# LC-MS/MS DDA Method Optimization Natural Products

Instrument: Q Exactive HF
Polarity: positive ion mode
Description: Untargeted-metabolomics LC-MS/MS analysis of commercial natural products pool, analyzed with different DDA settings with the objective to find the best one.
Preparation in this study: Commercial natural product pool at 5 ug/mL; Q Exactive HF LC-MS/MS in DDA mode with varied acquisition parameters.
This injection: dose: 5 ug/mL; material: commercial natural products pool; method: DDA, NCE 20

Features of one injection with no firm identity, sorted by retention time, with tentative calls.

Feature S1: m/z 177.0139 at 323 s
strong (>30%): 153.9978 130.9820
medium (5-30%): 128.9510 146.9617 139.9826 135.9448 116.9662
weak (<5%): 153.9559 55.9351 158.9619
Likely inorganic or metal-containing ion. (p = 0.80)

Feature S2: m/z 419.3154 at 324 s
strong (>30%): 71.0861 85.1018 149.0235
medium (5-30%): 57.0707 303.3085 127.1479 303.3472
Likely formula C26H42O4 ([M+H]+, ion C26H43O4+). Likely class: Benzene and substituted derivatives. (p = 0.96).
Structure candidates for C26H42O4 [M+H]+, most likely first: Diisononyl phthalate, CC(C)CCCCCCOC(=O)c1ccccc1C(=O)OCCCCCCC(C)C 30%; Bis(3,5,5-trimethylhexyl) phthalate, CC(CCOC(=O)c1ccccc1C(=O)OCCC(C)CC(C)(C)C)CC(C)(C)C 5%; bis(2,4-dimethylheptyl) benzene-1,2-dicarboxylate, CCCC(C)CC(C)COC(=O)c1ccccc1C(=O)OCC(C)CC(C)CCC 3%; other 62%
Assigned peaks: 57.0707: C4H9+; 71.0861: C5H11+; 85.1018: C6H13+; 127.1479: C9H19+; 149.0235: C8H5O3+

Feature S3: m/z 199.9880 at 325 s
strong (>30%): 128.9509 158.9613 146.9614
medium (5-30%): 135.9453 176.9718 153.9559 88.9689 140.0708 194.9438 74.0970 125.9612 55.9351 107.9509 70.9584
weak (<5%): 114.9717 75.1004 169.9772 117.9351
Likely inorganic or metal-containing ion. (p = 0.80)

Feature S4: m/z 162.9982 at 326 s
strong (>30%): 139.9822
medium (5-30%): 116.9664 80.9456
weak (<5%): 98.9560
Likely inorganic or metal-containing ion. (p = 0.80)

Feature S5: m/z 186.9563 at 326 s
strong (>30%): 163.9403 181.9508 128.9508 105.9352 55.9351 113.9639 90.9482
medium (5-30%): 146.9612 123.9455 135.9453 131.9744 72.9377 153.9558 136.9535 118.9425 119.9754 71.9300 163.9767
Likely inorganic or metal-containing ion. (p = 0.80)

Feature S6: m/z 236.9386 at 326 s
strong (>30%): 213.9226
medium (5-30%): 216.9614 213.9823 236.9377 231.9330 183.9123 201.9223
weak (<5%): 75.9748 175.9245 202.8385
Likely inorganic or metal-containing ion. (p = 0.65)

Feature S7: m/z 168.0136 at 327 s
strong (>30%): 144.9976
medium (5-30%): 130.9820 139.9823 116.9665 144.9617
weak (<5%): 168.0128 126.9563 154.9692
Likely inorganic or metal-containing ion. (p = 0.80)

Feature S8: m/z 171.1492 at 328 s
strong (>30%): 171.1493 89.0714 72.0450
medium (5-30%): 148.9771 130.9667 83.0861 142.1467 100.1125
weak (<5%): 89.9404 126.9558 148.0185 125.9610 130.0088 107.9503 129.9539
[M+H]+ of C9H18N2O; best candidate, uncertain: 3-Cyclohexyl-1,1-dimethylurea, CN(C)C(=O)NC1CCCCC1. (p = 0.58).
Structure candidates for C9H18N2O [M+H]+, most likely first: 3-Cyclohexyl-1,1-dimethylurea, CN(C)C(=O)NC1CCCCC1 58%; other 42%
Assigned peaks: 72.0450: C3H6NO+ (C6H13N lost); 83.0861: C6H11+ (C3H8N2O lost); 89.0714: C3H9N2O+ (C6H10 lost); 100.1125: C6H14N+ (C3H5NO lost); 171.1493: C9H19N2O+ precursor

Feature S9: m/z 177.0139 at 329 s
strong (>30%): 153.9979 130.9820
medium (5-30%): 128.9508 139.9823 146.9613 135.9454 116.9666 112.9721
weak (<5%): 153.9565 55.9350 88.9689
Likely inorganic or metal-containing ion. (p = 0.80)

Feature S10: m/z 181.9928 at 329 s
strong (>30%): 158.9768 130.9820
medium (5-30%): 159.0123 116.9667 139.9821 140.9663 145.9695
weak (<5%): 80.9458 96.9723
Likely inorganic or metal-containing ion. (p = 0.80)

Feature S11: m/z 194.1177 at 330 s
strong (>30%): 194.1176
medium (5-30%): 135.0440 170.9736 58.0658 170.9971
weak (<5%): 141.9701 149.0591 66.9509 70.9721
Composition C11H16NO2+; not identified further. This scan alone may not settle the call.

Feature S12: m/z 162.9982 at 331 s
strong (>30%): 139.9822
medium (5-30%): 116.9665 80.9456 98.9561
Likely inorganic or metal-containing ion. (p = 0.80)

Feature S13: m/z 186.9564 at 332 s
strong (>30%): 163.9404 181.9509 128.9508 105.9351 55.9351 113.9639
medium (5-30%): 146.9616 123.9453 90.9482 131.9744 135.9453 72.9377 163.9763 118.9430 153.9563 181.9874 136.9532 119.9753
Likely inorganic or metal-containing ion. (p = 0.80)

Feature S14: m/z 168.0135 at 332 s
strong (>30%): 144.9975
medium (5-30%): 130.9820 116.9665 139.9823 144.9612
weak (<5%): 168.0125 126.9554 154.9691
Likely inorganic or metal-containing ion. (p = 0.80)

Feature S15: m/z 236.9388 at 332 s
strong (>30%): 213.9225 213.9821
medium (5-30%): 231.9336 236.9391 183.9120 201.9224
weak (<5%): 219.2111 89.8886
Likely inorganic or metal-containing ion. (p = 0.80)

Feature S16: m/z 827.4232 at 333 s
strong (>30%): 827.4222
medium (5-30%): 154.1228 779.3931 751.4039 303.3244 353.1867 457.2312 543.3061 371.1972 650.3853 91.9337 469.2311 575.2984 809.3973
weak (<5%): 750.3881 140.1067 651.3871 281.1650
Likely formula C46H58N4O10 ([M+H]+, ion C46H59N4O10+). (p = 0.73).
Structure candidates for C46H58N4O10 [M+H]+, most likely first: CCC1(O)CC2CC(C(=O)OC)(c3cc4c(cc3OC)N(C)C3C(O)(C(=O)OC)C(OC(C)=O)C5(CC)C=CCN6CCC43C65)c3[nH]c4ccccc4c3CC[N+]([O-])(C2)C1 24%; CCC1(O)CC2CN(CCc3c([nH]c4ccccc34)C(C(=O)OC)(c3cc4c(cc3OC)N(C)C3C(O)(C(=O)OC)C(OC(=O)CO)C5(CC)C=CCN6CCC43C65)C2)C1 4%; CCC1(O)CN2CCc3c([nH]c4ccccc34)C(C(=O)OC)(c3cc4c(cc3OC)N(C)C3C(O)(C(=O)OC)C(OC(C)=O)C5(CC)C=CCN6CCC43C65)CC(C2)C1O 4%; CCC12C=CCN3CCC4(c5cc(C6(C(=O)OC)CC7CN(CCc8c6[nH]c6ccccc86)CC(O)(CCO)C7)c(OC)cc5N(C)C4C(O)(C(=O)OC)C1OC(C)=O)C32 3%; other 65%
Assigned peaks: 140.1067: C8H14NO+; 154.1228: C9H16NO+; 281.1650: C18H21N2O+; 353.1867: C21H25N2O3+; 371.1972: C21H27N2O4+; 457.2312: C22H35NO9+•; 469.2311: C23H35NO9+•; 543.3061: C30H43N2O7+; 575.2984: C30H43N2O9+; 650.3853: C42H52NO5+; 750.3881: C45H54N2O8+•; 827.4222: C46H59N4O10+ precursor

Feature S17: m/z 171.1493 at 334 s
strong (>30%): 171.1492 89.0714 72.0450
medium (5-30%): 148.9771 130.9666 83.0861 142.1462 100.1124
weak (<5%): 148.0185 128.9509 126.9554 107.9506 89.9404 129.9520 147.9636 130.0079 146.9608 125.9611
[M+H]+ of C9H18N2O; best candidate, uncertain: 3-Cyclohexyl-1,1-dimethylurea, CN(C)C(=O)NC1CCCCC1. (p = 0.58).
Structure candidates for C9H18N2O [M+H]+, most likely first: 3-Cyclohexyl-1,1-dimethylurea, CN(C)C(=O)NC1CCCCC1 58%; other 42%
Assigned peaks: 72.0450: C3H6NO+ (C6H13N lost); 83.0861: C6H11+ (C3H8N2O lost); 89.0714: C3H9N2O+ (C6H10 lost); 100.1124: C6H14N+ (C3H5NO lost); 171.1492: C9H19N2O+ precursor

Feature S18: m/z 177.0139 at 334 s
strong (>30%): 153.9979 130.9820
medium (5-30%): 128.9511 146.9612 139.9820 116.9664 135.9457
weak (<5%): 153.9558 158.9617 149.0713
Likely inorganic or metal-containing ion. (p = 0.80)

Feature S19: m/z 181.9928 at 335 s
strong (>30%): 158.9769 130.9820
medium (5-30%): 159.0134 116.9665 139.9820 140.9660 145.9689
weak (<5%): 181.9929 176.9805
Likely inorganic or metal-containing ion. (p = 0.80)

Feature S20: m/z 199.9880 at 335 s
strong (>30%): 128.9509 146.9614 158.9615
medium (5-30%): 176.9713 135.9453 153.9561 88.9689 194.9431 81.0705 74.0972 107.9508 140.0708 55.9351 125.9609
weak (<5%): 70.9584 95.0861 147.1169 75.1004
Likely inorganic or metal-containing ion. (p = 0.80)

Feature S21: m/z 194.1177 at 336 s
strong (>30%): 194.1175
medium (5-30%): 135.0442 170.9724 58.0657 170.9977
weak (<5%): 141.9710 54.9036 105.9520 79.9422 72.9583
Composition C11H16NO2+; not identified further. This scan alone may not settle the call.

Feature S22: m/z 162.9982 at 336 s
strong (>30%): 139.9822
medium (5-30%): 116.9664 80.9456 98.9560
Likely inorganic or metal-containing ion. (p = 0.80)

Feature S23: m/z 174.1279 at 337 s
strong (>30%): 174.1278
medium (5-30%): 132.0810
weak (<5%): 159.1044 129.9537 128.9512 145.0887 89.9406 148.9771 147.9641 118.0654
[M+H]+ of C12H15N; best candidate, uncertain: 2,2,4-Trimethyl-1,2-dihydroquinoline, CC1=CC(C)(C)Nc2ccccc21. (p = 0.63).
Structure candidates for C12H15N [M+H]+, most likely first: 2,2,4-Trimethyl-1,2-dihydroquinoline, CC1=CC(C)(C)Nc2ccccc21 63%; other 37%
Assigned peaks: 118.0654: C8H8N+ (C4H8 lost); 132.0810: C9H10N+ (C3H6 lost); 145.0887: C10H11N+•; 159.1044: C11H13N+•; 174.1278: C12H16N+ precursor

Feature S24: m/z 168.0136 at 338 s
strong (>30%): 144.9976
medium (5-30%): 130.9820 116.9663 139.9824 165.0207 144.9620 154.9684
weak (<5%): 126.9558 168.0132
Likely inorganic or metal-containing ion. (p = 0.80)

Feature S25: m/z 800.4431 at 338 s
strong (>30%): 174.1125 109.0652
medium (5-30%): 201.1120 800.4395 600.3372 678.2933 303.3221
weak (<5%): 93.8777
Likely formula C40H65NO15 ([M+H]+, ion C40H66NO15+). Likely class: Carboxylic acids and derivatives. (p = 0.97).
Structure candidates for C40H65NO15 [M+H]+, most likely first: Leucomycin A6, CCC(=O)OC1C(C)OC(OC2C(C)OC(OC3C(CC=O)CC(C)C(O)C=CC=CCC(C)OC(=O)CC(OC(C)=O)C3OC)C(O)C2N(C)C)CC1(C)O 30%; other 70%
Assigned peaks: 109.0652: C7H9O+; 174.1125: C8H16NO3+; 201.1120: C10H17O4+; 600.3372: C30H50NO11+; 800.4395: C40H66NO15+ precursor
